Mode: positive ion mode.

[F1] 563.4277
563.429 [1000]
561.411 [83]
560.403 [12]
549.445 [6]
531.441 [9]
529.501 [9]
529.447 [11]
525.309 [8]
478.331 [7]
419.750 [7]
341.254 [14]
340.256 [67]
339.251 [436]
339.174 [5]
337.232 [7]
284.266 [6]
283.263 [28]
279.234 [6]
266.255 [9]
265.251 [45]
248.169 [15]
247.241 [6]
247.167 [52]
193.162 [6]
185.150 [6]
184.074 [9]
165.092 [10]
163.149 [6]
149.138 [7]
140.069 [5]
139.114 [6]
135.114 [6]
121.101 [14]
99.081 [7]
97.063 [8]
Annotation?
Tentative composition C32H60NaO6+. Estimated probability 0.59. RT 10.8 min.
Peak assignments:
- 247.167 C14H24NaO2+
- 265.251 C16H34NaO+
- 283.263 C18H35O2+
- 339.251 C18H36NaO4+
- 563.429 C32H60NaO6+ (precursor)

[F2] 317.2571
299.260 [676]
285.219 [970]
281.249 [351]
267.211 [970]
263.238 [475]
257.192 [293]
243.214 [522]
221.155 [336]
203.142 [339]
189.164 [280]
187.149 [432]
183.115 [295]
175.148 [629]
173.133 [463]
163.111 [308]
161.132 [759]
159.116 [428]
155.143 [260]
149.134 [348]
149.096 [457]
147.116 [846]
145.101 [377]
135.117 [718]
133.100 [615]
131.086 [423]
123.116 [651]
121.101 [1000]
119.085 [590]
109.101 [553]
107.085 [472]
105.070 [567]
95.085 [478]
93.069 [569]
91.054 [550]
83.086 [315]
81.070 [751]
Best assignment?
Low-mass fragments fit 163.111 C11H15O+, 161.132 C12H17+, 155.143 C10H19O+, 145.101 C11H13+, 135.117 C10H15+, 123.116 C9H15+, 121.101 C9H13+, 109.101 C8H13+, 105.070 C8H9+, 93.069 C7H9+, 91.054 C7H7+, 83.086 C6H11+, 81.070 C6H9+. RT 10.8 min.

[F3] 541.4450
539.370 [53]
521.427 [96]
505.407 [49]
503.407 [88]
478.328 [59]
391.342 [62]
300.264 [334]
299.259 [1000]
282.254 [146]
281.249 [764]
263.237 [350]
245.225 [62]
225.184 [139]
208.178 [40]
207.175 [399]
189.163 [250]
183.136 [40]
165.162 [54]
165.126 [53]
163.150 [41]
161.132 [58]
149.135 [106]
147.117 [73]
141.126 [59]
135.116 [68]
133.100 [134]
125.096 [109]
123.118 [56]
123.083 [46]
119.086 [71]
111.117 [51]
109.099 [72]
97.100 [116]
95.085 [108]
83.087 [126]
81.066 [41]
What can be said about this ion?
C32H61O6+; most likely C32H60O6 as [M+H]+. No structure assigned. RT 10.8 min.

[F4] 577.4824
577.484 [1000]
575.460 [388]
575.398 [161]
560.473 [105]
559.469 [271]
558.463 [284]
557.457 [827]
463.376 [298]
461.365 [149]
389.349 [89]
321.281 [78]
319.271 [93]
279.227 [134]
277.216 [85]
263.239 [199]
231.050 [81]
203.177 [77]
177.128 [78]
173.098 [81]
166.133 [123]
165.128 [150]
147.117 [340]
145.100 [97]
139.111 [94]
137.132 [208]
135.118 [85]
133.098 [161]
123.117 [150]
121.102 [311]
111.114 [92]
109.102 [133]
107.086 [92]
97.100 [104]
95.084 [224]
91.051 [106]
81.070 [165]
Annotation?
Tentative composition C36H65O5+. RT 10.9 min.

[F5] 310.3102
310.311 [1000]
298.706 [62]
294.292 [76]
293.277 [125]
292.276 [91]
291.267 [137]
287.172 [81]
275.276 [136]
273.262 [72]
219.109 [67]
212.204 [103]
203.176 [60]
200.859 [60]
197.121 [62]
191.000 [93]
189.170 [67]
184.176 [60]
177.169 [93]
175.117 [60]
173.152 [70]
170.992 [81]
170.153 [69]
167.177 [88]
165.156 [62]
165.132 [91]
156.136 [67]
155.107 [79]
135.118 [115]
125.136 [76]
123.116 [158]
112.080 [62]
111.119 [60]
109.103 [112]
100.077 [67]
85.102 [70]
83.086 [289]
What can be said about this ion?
Tentative composition C20H40NO+. RT 10.9 min.

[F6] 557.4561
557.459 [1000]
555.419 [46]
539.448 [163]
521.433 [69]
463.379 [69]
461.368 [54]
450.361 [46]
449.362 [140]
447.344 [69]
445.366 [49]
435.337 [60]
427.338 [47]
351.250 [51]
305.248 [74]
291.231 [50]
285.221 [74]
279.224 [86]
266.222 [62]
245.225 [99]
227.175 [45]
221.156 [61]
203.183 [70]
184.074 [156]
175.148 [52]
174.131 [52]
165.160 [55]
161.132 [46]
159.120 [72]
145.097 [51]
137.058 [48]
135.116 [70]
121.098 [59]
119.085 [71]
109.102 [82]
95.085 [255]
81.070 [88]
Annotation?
Precursor loses 2 H2O to 521.433. Low-mass fragments fit 145.097 C6H13N2O2+, 135.116 C10H15+, 95.085 C7H11+, 81.070 C6H9+. RT 10.9 min.

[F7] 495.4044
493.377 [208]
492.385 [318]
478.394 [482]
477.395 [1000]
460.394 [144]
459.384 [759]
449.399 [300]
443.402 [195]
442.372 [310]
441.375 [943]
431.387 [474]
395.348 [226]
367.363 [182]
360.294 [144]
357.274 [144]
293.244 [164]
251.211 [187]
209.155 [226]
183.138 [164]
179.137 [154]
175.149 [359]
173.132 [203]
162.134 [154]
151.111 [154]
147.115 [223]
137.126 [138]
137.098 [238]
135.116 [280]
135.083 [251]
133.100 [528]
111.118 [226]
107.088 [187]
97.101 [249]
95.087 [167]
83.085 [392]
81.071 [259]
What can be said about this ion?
Precursor loses 2 H2O to 459.384, CH2O2 to 449.399. Low-mass fragments fit 173.132 C13H17+, 135.116 C10H15+, 97.101 C7H13+. RT 10.9 min.

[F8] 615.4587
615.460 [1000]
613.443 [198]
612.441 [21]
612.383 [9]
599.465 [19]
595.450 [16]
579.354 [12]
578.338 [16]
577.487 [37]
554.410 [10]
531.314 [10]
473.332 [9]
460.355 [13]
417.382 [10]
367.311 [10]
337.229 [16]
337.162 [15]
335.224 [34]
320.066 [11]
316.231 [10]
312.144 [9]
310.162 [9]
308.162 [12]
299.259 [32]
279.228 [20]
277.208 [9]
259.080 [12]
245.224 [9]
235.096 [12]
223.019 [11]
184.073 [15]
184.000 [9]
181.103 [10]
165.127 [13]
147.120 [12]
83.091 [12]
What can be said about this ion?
Tentative composition C36H64NaO6+. A better scan would help confirm this. RT 11.0 min.

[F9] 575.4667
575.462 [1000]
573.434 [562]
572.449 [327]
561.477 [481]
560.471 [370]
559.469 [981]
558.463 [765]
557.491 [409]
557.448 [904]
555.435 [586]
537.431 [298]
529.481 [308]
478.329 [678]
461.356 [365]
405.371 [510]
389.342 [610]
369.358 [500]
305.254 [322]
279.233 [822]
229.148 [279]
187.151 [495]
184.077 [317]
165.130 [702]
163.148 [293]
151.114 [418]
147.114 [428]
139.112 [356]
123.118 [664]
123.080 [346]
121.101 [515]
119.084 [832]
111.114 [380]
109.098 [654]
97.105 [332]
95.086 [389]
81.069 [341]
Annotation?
Low-mass fragments fit 163.148 C12H19+, 139.112 C9H15O+, 123.080 C8H11O+, 121.101 C9H13+, 95.086 C7H11+. RT 11.0 min.

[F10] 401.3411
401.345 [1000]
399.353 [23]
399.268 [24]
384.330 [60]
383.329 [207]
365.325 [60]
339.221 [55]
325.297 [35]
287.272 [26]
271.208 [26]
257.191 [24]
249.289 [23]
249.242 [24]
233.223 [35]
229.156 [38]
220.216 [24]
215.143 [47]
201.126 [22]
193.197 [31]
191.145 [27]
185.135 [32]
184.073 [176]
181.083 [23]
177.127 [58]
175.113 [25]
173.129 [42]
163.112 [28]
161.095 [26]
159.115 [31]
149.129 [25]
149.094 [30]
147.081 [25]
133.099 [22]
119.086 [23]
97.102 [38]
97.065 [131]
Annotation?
Precursor loses H2O to 383.329. Low-mass fragments fit 173.129 C8H17N2O2+, 163.112 C11H15O+, 149.129 C6H17N2O2+, 119.086 C9H11+, 97.065 C6H9O+. RT 11.1 min.

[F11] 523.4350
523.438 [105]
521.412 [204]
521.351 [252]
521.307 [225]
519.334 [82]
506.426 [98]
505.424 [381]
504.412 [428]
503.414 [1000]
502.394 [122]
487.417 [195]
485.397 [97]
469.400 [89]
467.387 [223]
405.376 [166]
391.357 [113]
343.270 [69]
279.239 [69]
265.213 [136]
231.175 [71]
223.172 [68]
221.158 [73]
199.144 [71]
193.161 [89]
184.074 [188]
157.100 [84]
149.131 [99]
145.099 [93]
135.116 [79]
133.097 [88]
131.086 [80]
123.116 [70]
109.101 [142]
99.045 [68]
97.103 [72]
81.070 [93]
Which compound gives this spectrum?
Tentative composition C32H59O5+. A better scan would help confirm this. RT 11.1 min.

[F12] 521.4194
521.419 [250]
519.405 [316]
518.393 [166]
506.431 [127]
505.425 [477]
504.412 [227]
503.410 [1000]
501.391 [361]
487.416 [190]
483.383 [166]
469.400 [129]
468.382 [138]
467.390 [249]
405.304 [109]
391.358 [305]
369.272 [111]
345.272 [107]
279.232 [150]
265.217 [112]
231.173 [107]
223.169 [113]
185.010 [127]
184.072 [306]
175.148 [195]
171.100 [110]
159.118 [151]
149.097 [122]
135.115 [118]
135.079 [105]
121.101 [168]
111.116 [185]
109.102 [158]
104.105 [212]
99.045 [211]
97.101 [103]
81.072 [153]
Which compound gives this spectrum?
Low-mass fragments fit 121.101 C9H13+, 111.116 C8H15+, 97.101 C7H13+. RT 11.1 min.

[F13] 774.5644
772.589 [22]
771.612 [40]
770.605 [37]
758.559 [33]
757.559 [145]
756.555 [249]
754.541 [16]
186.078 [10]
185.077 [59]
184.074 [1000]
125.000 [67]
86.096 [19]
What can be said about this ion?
C42H81NO9P+; most likely C42H80NO9P as [M+H]+. No structure assigned. Class: Glycerophospholipids. Estimated probability 0.96. RT 11.2 min.
Peak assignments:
- 125.000 C2H6O4P+
- 184.074 C5H15NO4P+
- 756.555 C42H79NO8P+ (loss of H2O)
- 757.559 C42H80NO8P+•

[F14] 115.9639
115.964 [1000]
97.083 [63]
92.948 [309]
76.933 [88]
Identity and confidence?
Reads as inorganic or metal-containing ion. A better scan would help confirm this. Estimated probability 0.78. RT 11.2 min.

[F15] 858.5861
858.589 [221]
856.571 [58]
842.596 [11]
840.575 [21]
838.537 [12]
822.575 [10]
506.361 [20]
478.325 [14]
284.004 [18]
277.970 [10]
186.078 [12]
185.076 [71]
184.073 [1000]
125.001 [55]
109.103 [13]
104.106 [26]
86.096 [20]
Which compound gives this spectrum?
C46H85NO11P+; most likely C46H84NO11P as [M+H]+. No structure assigned. Class: Glycerophospholipids. Estimated probability 0.76. RT 11.3 min.
Peak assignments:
- 184.073 C5H15NO4P+
- 858.589 C46H85NO11P+ (precursor)
Ranked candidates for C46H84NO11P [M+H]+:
- 0.05 CCC=CCC(C=CC1C2CC(OO2)C1CC=CCCCC(=O)OC(COCCCCCCCCCCCCCCCCCC)COP(=O)([O-])OCC[N+](C)(C)C)OO
- 0.04 CCCCCCCCCCCCCCCCCC(=O)OCC(COP(=O)([O-])OCC[N+](C)(C)C)OC(=O)CCCC=CCC1C(O)CC(=O)C1C=CC(O)CCCCC
- 0.91 something else

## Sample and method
Organism: Homo sapiens
Instrument: maXis 4G
Study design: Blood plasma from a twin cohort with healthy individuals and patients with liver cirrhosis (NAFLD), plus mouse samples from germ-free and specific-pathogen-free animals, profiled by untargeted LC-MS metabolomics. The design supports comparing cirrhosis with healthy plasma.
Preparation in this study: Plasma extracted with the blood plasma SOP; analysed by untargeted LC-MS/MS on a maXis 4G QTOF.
Clinical group: healthy
Material: blood plasma
Data set: Nobel twin study blood plasma
Tags: blood, serum, twins, NAFLD, Cirrhosis
Repository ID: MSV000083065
